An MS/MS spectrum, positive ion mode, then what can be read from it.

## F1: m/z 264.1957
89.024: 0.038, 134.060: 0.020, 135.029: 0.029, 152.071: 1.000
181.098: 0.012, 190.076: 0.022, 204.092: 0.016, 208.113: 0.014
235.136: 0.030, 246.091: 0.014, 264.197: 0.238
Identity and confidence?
Likely formula C16H25NO2 ([M+H]+, ion C16H26NO2+). Observed at 588 s.
Peak assignments: m/z 264.197 C16H26NO2+ (precursor); m/z 152.071 C8H10NO2+

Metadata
Source given for the study: environmental samples
Instrument: Q Exactive
Preparation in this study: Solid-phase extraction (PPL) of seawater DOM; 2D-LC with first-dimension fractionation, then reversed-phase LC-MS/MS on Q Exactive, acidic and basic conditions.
Method: acidic mobile phase
Setting: surface seawater, pier
Material: seawater dissolved organic matter
Study: 2D-DOM I
MassIVE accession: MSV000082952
